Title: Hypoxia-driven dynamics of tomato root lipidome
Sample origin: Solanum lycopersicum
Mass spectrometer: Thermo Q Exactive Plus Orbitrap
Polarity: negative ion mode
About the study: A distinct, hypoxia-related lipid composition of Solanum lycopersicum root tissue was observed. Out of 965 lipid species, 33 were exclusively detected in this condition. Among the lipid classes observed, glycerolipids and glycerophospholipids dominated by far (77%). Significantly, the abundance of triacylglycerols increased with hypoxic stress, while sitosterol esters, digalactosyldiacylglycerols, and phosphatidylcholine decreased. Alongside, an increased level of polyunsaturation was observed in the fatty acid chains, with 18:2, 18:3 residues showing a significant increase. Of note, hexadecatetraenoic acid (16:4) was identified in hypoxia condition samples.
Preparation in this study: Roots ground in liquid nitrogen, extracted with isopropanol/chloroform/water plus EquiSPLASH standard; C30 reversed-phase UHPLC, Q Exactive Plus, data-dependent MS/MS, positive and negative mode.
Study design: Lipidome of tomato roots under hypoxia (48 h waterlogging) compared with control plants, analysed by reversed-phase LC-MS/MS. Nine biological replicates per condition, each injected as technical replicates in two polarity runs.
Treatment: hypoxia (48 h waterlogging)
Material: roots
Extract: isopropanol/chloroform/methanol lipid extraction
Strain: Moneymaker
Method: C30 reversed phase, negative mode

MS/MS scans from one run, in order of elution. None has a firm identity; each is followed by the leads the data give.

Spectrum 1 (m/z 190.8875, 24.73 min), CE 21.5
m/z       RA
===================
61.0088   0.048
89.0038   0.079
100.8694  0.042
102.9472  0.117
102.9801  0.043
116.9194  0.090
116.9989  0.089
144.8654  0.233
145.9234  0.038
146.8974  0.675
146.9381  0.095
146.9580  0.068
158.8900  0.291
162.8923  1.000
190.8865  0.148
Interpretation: Reads as inorganic or metal-containing ion. Confidence 0.80. The spectrum may be mixed.

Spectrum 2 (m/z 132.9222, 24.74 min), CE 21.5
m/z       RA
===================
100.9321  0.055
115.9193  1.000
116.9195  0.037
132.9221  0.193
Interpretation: Reads as inorganic or metal-containing ion. A better scan would help confirm this. Confidence 0.78.

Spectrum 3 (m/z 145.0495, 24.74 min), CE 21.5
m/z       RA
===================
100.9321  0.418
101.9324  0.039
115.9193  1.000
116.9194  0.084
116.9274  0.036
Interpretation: Reads as inorganic or metal-containing ion. Confidence 0.80. The spectrum may be mixed.

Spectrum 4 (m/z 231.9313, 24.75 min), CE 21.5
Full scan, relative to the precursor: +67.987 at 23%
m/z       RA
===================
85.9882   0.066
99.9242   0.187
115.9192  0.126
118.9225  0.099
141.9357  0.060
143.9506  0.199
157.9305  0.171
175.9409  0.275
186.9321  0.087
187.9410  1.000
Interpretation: Reads as inorganic or metal-containing ion. Confidence 0.80.

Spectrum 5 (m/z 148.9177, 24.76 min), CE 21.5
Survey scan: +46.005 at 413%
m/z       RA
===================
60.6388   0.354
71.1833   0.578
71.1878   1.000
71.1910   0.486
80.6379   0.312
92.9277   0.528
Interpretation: Reads as inorganic or metal-containing ion. A better scan would help confirm this. Confidence 0.78.

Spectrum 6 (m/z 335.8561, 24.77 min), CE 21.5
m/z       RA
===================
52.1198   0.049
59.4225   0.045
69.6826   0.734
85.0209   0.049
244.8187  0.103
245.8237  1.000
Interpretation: Reads as inorganic or metal-containing ion. A better scan would help confirm this. Confidence 0.78.

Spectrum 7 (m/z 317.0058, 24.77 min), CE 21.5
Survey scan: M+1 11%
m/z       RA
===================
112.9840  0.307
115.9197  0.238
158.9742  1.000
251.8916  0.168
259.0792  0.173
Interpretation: Reads as inorganic or metal-containing ion. Confidence 0.65.

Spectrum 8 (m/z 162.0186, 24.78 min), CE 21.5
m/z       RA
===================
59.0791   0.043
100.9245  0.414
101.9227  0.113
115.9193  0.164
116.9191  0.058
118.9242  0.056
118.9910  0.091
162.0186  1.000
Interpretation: Reads as inorganic or metal-containing ion. Confidence 0.80. The spectrum may be mixed.

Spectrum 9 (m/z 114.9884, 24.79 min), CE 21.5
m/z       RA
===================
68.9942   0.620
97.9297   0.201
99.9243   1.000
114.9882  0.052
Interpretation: Reads as inorganic or metal-containing ion. A better scan would help confirm this. Confidence 0.78. The spectrum may be mixed.

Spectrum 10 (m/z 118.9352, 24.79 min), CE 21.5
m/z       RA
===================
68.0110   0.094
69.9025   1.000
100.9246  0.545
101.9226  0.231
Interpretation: Reads as inorganic or metal-containing ion. Confidence 0.80. The spectrum may be mixed.

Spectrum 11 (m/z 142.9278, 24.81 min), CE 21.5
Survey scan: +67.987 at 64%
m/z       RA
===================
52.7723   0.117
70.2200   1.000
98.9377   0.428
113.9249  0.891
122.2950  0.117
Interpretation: Reads as inorganic or metal-containing ion. A better scan would help confirm this. Confidence 0.78.

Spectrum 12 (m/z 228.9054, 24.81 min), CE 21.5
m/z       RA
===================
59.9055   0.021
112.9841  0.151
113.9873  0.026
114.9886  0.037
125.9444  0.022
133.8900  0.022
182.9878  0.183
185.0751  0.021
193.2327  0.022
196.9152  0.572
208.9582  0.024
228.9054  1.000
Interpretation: Reads as inorganic or metal-containing ion. Confidence 0.80.

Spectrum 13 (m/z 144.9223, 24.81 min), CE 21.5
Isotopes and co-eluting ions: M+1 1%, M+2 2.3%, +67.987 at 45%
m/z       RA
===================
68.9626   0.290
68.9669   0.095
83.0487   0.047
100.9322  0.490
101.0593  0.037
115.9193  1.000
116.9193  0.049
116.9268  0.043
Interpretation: Reads as inorganic or metal-containing ion. Confidence 0.80.

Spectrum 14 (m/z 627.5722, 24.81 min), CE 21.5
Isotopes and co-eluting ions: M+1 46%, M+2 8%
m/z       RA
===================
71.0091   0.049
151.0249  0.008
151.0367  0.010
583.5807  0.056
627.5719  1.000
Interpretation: Tentative composition C42H75O3-.

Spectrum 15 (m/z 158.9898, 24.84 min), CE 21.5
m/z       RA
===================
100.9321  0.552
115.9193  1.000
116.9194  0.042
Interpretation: Reads as inorganic or metal-containing ion. Confidence 0.80. The spectrum may be mixed.

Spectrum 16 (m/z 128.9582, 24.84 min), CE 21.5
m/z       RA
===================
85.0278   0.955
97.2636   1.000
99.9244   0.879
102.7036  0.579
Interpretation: Reads as inorganic or metal-containing ion. A better scan would help confirm this. Confidence 0.78. The spectrum may be mixed.

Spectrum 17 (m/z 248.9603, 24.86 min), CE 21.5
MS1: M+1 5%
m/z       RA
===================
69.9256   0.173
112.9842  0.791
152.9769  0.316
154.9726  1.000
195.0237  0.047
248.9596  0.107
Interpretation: Reads as inorganic or metal-containing ion. Confidence 0.80.

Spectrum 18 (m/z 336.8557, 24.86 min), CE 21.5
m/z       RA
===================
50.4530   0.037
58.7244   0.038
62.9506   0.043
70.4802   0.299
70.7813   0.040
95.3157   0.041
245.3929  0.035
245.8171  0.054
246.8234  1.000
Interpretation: Reads as inorganic or metal-containing ion. A better scan would help confirm this. Confidence 0.78.

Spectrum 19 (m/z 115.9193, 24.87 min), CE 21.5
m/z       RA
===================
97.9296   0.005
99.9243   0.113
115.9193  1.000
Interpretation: Reads as inorganic or metal-containing ion. A better scan would help confirm this. Confidence 0.78.
